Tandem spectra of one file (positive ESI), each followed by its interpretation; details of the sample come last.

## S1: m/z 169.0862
81.0692 20 <C6H9+ (C3H4O3 lost)>; 84.9621 5; 100.0517 6; 107.0220 4
109.0647 100 <C7H9O+ (C2H4O2 lost)>; 110.0664 6; 111.0445 20 <C6H7O2+ (C3H6O lost)>; 112.0521 5
113.0565 7; 122.9428 4; 123.0810 52 <C8H11O+ (CH2O2 lost)>; 123.1196 6
127.0778 6; 139.0400 5 <C7H7O3+ (C2H6 lost)>; 140.0424 7; 140.8261 5
141.0965 6; 141.9650 4; 151.0344 10; 151.0780 4
151.1032 8; 153.0940 5; 169.0862 61 <C9H13O3+ precursor>
-> C9H13O3+; most likely C9H12O3 as [M+H]+. No structure assigned. Confidence 0.81. RT 0.7 min.

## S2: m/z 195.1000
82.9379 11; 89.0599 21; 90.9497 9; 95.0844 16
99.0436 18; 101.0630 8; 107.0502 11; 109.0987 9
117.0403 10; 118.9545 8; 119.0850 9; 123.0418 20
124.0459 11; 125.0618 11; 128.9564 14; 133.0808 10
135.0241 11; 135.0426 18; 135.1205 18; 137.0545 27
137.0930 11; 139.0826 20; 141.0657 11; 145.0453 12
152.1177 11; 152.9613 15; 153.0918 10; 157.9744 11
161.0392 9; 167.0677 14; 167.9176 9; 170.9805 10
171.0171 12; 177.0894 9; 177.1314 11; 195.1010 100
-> Mass differences fit H2O to 177.0894, C2H4 to 167.0677, C3H2O3 to 109.0987. By mass alone: 141.0657 C6H9N2O2+, 119.0850 C9H11+, 89.0599 C4H9O2+. RT 0.7 min.

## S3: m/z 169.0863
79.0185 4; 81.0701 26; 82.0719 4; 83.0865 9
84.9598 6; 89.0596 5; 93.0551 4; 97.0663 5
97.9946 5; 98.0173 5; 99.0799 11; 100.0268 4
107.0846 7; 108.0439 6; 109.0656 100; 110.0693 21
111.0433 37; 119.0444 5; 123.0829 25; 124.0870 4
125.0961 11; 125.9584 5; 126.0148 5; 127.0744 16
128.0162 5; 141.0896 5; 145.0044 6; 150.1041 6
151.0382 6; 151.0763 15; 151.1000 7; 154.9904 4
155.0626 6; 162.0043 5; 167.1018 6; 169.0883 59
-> Mass differences fit H2O to 151.0763, C2H2O to 127.0744, CO2 to 125.0961, C2H4O2 to 109.0656. Candidate ion formulas, none certain: C9H13O3+, score 0.92. The first would be C9H12O3 as [M+H]+. Under C9H13O3+: assigned ions: 151.0763 C9H11O2+, 125.0961 C8H13O+, 111.0433 C6H7O2+, 109.0656 C7H9O+, 99.0799 C6H11O+, 93.0551 C3H9O3+, 89.0596 C4H9O2+, 83.0865 C6H11+, 81.0701 C6H9+, 79.0185 C5H3O+. RT 0.7 min.

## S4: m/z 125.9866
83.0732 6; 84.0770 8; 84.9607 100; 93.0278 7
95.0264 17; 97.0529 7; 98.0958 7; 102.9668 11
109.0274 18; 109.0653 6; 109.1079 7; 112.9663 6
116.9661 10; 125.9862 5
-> Reads as inorganic or metal-containing ion. Confidence 0.80. RT 0.7 min.

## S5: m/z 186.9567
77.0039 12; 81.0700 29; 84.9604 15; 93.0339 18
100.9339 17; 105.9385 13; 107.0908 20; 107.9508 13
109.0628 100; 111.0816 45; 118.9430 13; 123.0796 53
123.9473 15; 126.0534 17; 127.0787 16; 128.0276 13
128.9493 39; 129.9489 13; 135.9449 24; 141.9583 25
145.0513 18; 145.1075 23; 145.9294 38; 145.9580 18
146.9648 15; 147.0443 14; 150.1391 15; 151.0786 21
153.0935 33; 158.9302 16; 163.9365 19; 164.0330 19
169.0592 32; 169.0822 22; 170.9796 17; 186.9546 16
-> Unknown. RT 0.7 min.

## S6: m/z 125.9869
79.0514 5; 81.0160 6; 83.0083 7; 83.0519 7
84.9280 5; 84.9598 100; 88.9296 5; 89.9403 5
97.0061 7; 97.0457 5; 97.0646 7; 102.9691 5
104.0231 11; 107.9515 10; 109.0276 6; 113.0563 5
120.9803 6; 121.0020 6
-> Reads as inorganic or metal-containing ion. This scan alone may not settle the call. Confidence 0.78. RT 0.7 min.

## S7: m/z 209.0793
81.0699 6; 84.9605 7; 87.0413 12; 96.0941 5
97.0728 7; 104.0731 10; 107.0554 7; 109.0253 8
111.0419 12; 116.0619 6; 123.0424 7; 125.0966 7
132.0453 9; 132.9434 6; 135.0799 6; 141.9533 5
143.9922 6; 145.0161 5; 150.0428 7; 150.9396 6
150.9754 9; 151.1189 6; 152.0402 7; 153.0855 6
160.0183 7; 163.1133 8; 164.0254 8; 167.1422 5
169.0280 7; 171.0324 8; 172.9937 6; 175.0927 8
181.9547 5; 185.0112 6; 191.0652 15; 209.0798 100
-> Tentative composition C9H14NaO4+. Another ion of the same compound would help confirm this. RT 0.7 min.

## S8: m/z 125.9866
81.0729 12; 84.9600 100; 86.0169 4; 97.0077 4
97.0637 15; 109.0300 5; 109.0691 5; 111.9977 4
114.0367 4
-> Reads as inorganic or metal-containing ion. This scan alone may not settle the call. Confidence 0.78. RT 0.7 min.

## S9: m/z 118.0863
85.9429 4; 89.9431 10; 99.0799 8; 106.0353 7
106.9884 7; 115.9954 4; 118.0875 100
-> Tentative composition C5H12NO2+. RT 0.7 min.

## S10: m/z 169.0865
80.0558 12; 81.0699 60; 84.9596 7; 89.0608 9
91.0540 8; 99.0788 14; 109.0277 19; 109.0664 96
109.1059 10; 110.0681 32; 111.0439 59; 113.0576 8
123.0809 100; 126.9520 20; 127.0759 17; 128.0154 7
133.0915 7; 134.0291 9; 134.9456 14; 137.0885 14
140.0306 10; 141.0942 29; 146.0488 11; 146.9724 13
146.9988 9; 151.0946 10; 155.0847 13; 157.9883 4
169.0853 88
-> C9H13O3+; most likely C9H12O3 as [M+H]+. No structure assigned. RT 0.7 min.

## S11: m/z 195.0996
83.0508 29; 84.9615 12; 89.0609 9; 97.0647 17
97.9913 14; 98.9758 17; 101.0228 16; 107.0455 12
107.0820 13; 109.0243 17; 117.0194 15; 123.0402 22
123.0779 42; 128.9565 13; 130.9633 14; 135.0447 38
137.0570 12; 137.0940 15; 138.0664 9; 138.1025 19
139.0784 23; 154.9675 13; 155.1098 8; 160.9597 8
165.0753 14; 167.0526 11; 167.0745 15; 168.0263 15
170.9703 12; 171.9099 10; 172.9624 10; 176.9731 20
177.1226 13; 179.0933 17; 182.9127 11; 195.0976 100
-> By mass alone: 138.1025 C7H12N3+, 101.0228 C4H5O3+, 89.0609 C4H9O2+. RT 0.7 min.

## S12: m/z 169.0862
80.9468 9; 81.0702 22 <C6H9+ (C3H4O3 lost)>; 85.9643 7; 87.0991 5
89.0686 6; 95.0850 6 <C7H11+ (C2H2O3 lost)>; 97.9871 9; 99.0790 17
105.0110 5; 109.0651 100 <C7H9O+ (C2H4O2 lost)>; 109.1053 6; 110.0636 4
111.0432 15; 113.9688 9; 122.0019 7; 123.0110 6
123.0485 6; 123.0807 26 <C8H11O+ (CH2O2 lost)>; 124.0773 12; 125.0605 6 <C7H9O2+ (C2H4O lost)>
131.0520 9; 133.0993 8; 141.0893 4; 146.0293 5
147.9436 6; 148.0009 5; 150.0996 10; 151.0220 7
151.1017 10; 158.0626 7; 169.0864 79 <C9H13O3+ precursor>
-> C9H13O3+; most likely C9H12O3 as [M+H]+. No structure assigned. Confidence 0.79. RT 0.7 min.

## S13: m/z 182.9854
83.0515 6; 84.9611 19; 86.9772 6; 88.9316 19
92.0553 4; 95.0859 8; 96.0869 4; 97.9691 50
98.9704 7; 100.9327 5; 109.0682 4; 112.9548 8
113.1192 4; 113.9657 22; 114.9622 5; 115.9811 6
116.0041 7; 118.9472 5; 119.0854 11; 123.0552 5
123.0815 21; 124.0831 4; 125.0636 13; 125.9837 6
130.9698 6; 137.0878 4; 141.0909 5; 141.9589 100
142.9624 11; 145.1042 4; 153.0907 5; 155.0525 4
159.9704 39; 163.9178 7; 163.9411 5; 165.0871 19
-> Reads as inorganic or metal-containing ion. This scan alone may not settle the call. Confidence 0.78. RT 0.7 min.

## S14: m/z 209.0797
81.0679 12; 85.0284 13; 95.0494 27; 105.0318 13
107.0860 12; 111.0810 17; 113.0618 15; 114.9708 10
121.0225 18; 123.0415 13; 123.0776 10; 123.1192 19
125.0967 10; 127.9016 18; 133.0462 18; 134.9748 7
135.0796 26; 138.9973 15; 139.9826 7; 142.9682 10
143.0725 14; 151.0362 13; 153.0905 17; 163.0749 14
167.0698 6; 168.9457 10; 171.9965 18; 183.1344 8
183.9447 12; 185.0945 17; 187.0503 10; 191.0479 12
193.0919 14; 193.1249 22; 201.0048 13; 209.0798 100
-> Mass differences fit C2H2O to 167.0698, CH2O2 to 163.0749, C2H2O3 to 135.0796. By mass alone: 125.0967 C8H13O+, 111.0810 C7H11O+, 107.0860 C8H11+, 85.0284 C4H5O2+. RT 0.8 min.

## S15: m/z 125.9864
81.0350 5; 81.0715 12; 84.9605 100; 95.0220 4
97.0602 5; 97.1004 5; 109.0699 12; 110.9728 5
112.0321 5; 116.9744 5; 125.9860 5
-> Reads as inorganic or metal-containing ion. Confidence 0.80. RT 0.8 min.

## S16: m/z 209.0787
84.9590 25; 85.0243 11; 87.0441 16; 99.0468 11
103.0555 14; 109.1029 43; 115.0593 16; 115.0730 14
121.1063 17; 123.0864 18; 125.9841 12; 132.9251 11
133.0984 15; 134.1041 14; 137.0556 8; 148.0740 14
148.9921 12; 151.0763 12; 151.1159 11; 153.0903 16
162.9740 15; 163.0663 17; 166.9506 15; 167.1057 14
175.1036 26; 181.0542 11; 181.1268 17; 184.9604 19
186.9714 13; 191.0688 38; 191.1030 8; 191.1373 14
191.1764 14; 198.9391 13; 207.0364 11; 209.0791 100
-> Tentative composition C9H14NaO4+. Another ion of the same compound would help confirm this. Some main peaks are unassigned, so the spectrum may be mixed. RT 0.8 min.

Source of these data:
Instrument: maXis
Sample metadata: method: maXis; run type: blank
Title: UCSF E lenta cultures of 30 isolates
MassIVE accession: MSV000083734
